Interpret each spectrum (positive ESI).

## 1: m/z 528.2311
73.029 [17%] [C3H5O2+] 97.028 [13%] [C5H5O2+] 115.039 [9%] [C5H7O3+] 137.046 [9%] 159.028 [100%] [C6H7O5+] 200.128 [20%] [C10H18NO3+] 218.139 [8%] [C10H20NO4+] 228.123 [11%] [C11H18NO4+] 246.133 [59%] [C11H20NO5+] 275.075 [24%] [C11H15O8+]
Call: Tentative composition C21H38NO14+. A better scan would help confirm this. Retention 27 s.

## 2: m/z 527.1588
73.029 [11%] [C3H5O2+] 97.028 [9%] [C5H5O2+] 115.039 [7%] [C5H7O3+] 137.046 [6%] [C5H5N4O+] 159.028 [100%] 200.128 [17%] [C10H18NO3+] 218.139 [8%] 228.123 [10%] 246.133 [52%] 275.075 [26%]
Call: Tentative composition C20H24N8NaO8+. Retention 28 s.
Candidates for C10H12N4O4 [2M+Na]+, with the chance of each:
  Deoxyinosine, O=c1[nH]cnc2c1ncn2C1CC(O)C(CO)O1, p=0.30
  none of these, p=0.70

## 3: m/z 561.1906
73.029 [35%] [C3H5O2+] 97.028 [30%] [C5H5O2+] 120.081 [40%] [C8H10N+] 166.086 [40%] [C9H12NO2+] 234.113 [25%] [C13H16NO3+] 268.079 [51%] [C10H15NNaO6+] 280.118 [100%] 320.071 [19%] 358.112 [30%] [C13H21NNaO9+] 561.192 [70%] [C21H34N2NaO14+ (precursor)]
Call: Likely (NAG)(DAM)-None, CC(=O)NC1C(OC2C(COC(C)=O)OC(O)C(NC(C)=O)C2OC(C)C(=O)O)OC(CO)C(O)C1O or a close isomer (C21H34N2O14, [M+Na]+). Retention 32 s.
Candidates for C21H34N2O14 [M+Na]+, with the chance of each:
  (NAG)(DAM)-None, CC(=O)NC1C(OC2C(COC(C)=O)OC(O)C(NC(C)=O)C2OC(C)C(=O)O)OC(CO)C(O)C1O, p=0.21
  (DAG)(NAM)-None, CC(=O)NC1C(OC2C(CO)OC(O)C(NC(C)=O)C2OC(C)C(=O)O)OC(COC(C)=O)C(O)C1O, p=0.05
  none of these, p=0.74

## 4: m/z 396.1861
57.034 [5%] [C3H5O+] 73.029 [14%] [C3H5O2+] 86.097 [11%] [C5H12N+] 200.128 [37%] [C10H18NO3+ (loss of C6H12O7)] 218.139 [12%] [C10H20NO4+ (loss of C6H10O6)] 228.123 [17%] [C11H18NO4+ (loss of C5H12O6)] 246.133 [100%] [C11H20NO5+ (loss of C5H10O5)] 247.137 [12%] 332.170 [6%] [C15H26NO7+ (loss of CH2O2 + H2O)] 378.176 [14%] [C16H28NO9+ (loss of H2O)]
Call: Likely formula C16H29NO10 ([M+H]+, ion C16H30NO10+). Retention 30 s.

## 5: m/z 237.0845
70.065 [6%] [C4H8N+ (loss of C5H6NNaO4)] 72.081 [6%] [C4H10N+ (loss of C5H4NNaO4)] 84.081 [5%] [C5H10N+ (loss of C4H4NNaO4)] 86.097 [6%] [C5H12N+ (loss of C4H2NNaO4)] 116.071 [6%] [C5H10NO2+ (loss of C4H4NNaO2)] 123.055 [31%] [C6H7N2O+ (loss of C3H7NaO3)] 129.102 [5%] [C6H13N2O+ (loss of C3HNaO3)] 137.046 [11%] 140.032 [25%] [C4H7NNaO3+ (loss of C5H7NO)] 237.084 [100%] [C9H14N2NaO4+ (precursor)]
Call: Tentative composition C9H14N2NaO4+. Retention 29 s.

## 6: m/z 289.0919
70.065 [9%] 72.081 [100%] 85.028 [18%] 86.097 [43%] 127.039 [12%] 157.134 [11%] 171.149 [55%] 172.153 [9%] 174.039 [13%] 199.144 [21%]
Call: Precursor loses C6H10O5 to 127.039. Low-mass fragments fit 86.097 C5H12N+, 85.028 C4H5O2+, 72.081 C4H10N+, 70.065 C4H8N+. No confident formula. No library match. Retention 29 s.

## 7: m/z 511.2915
84.081 [28%] [C5H10N+] 98.096 [42%] [C6H12N+] 100.076 [30%] [C5H10NO+] 155.118 [41%] [C8H15N2O+] 237.084 [52%] 251.070 [36%] [C16H11O3+] 265.086 [48%] [C17H13O3+] 493.281 [100%] [C28H37N4O4+ (loss of H2O)] 494.285 [34%] 511.294 [40%] [C28H39N4O5+ (precursor)]
Call: Likely formula C28H38N4O5 ([M+H]+, ion C28H39N4O5+). A better scan would help confirm this. Retention 32 s.

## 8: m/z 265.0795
86.097 [5%] [C5H12N+ (loss of C5H2NNaO5)] 99.044 [3%] 117.055 [8%] [C5H9O3+ (loss of C5H5N2NaO2)] 149.032 [10%] [C5H6N2NaO2+ (loss of C5H8O3)] 150.078 [100%] 200.128 [14%] 218.139 [3%] 228.123 [6%] 246.134 [15%] 265.079 [11%] [C10H14N2NaO5+ (precursor)]
Call: [M+Na]+ of C10H14N2O5, probably Thymidine, Cc1cn(C2CC(O)C(CO)O2)c(=O)[nH]c1=O. Class: Pyrimidine nucleosides. Retention 33 s.
Candidates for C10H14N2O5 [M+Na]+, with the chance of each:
  Thymidine, Cc1cn(C2CC(O)C(CO)O2)c(=O)[nH]c1=O, p=0.70
  CC=C1C(=O)NC(=O)N1C1CC(O)C(CO)O1, p=0.04
  CC(=O)C1=NC(=O)N(C2CC(O)C(CO)O2)C1, p=0.04
  none of these, p=0.22

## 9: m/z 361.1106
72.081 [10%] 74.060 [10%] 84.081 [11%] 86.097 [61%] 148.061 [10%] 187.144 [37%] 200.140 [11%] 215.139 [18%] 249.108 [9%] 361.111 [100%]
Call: Low-mass fragments fit 86.097 C5H12N+, 84.081 C5H10N+, 74.060 C3H8NO+, 72.081 C4H10N+. No confident formula. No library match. Retention 31 s.

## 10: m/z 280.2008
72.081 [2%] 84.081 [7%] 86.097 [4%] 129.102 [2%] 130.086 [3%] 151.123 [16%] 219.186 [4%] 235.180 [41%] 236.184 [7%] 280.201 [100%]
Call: Precursor loses CH3NO to 235.180. Low-mass fragments fit 151.123 C9H15N2+, 86.097 C5H12N+, 84.081 C5H10N+, 72.081 C4H10N+. Tentative formulas, best first: C15H26N3O2+ (78% of fragment height). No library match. Retention 26 s.

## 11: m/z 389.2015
84.045 [17%] [C4H6NO+] 84.081 [17%] [C5H10N+] 86.097 [84%] [C5H12N+] 102.055 [17%] [C4H8NO2+] 120.081 [100%] [C8H10N+] 148.060 [24%] [C5H10NO4+] 166.086 [87%] [C9H12NO2+] 197.129 [18%] [C10H17N2O2+ (loss of C6H12N2O5)] 215.140 [33%] [C10H19N2O3+ (loss of C6H10N2O4)] 243.134 [21%] [C11H19N2O4+ (loss of C5H10N2O3)]
Call: [M+H]+ of C16H28N4O7; a weak lead is Leu-Glu-Gln, CC(C)CC(N)C(=O)NC(CCC(=O)O)C(=O)NC(CCC(N)=O)C(=O)O or something close to it. Class: Polypeptides. Retention 32 s.

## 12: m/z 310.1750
70.065 [99%] [C4H8N+] 84.081 [28%] [C5H10N+] 98.060 [23%] [C5H8NO+] 116.071 [26%] [C5H10NO2+ (loss of C10H14N2O2)] 126.055 [31%] [C6H8NO2+ (loss of C9H16N2O2)] 130.098 [27%] [C5H12N3O+ (loss of C10H12O3)] 136.076 [41%] [C8H10NO+ (loss of C7H14N2O3)] 182.081 [25%] [C9H12NO3+ (loss of C6H12N2O)] 213.123 [100%] [C10H17N2O3+ (loss of C5H7NO)] 310.175 [69%] [C15H24N3O4+ (precursor)]
Call: [M+H]+ of C15H23N3O4; a weak lead is Pro-Pro-Pro, O=C(O)C1CCCN1C(=O)C1CCCN1C(=O)C1CCCN1 or something close to it. Class: Polypeptides. Retention 29 s.
Candidates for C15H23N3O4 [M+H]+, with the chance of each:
  Pro-Pro-Pro, O=C(O)C1CCCN1C(=O)C1CCCN1C(=O)C1CCCN1, p=0.70
  none of these, p=0.30

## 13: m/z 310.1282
70.065 [84%] [C4H8N+] 120.081 [100%] [C8H10N+ (loss of C7H10O6)] 132.081 [44%] [C9H10N+ (loss of C6H10O6)] 136.076 [43%] [C8H10NO+ (loss of C7H10O5)] 166.086 [49%] [C9H12NO2+ (loss of C6H8O4)] 182.081 [31%] [C9H12NO3+ (loss of C6H8O3)] 213.123 [85%] 264.123 [52%] [C14H18NO4+ (loss of CH2O2)] 292.117 [73%] [C15H18NO5+ (loss of H2O)] 310.129 [63%] [C15H20NO6+ (precursor)]
Call: Tentative composition C15H20NO6+. Retention 33 s.

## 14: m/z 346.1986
72.081 [100%] [C4H10N+] 86.097 [43%] [C5H12N+] 116.071 [11%] [C5H10NO2+] 130.050 [12%] [C5H8NO3+] 133.061 [12%] [C4H9N2O3+] 148.060 [17%] [C5H10NO4+ (loss of C10H18N2O2)] 171.149 [65%] [C9H19N2O+ (loss of C6H9NO5)] 185.165 [21%] [C10H21N2O+ (loss of C5H7NO5)] 198.112 [19%] [C10H16NO3+ (loss of C5H12N2O3)] 199.144 [30%] [C10H19N2O2+ (loss of C5H9NO4)]
Call: [M+H]+ of C15H27N3O6; a weak lead is Val-Val-Glu, CC(C)C(N)C(=O)NC(C(=O)NC(CCC(=O)O)C(=O)O)C(C)C or something close to it. Retention 28 s.

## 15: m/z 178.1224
58.066 [20%] [C3H8N+ dimethyliminium] 84.081 [3%] [C5H10N+ (loss of C6H6O)] 91.054 [11%] [C7H7+ (loss of C4H9NO)] 119.049 [48%] [C8H7O+ (loss of C3H9N)] 120.053 [4%] 128.951 [6%] 135.946 [3%] 137.060 [5%] 146.961 [4%] 178.123 [100%] [C11H16NO+ (precursor)]
Call: [M]+ of C11H16NO, probably trimethyl(phenacyl)azanium, C[N+](C)(C)CC(=O)c1ccccc1. Retention 32 s.
Candidates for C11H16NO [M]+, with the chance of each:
  trimethyl(phenacyl)azanium, C[N+](C)(C)CC(=O)c1ccccc1, p=0.74
  none of these, p=0.26

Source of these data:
Organism: Mus musculus
Instrument: Q Exactive
Preparation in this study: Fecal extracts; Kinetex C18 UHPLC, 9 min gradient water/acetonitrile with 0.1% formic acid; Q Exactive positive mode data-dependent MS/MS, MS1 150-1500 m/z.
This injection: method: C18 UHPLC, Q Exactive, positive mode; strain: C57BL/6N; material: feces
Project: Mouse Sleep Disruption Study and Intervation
Keywords: Sleep Disruption
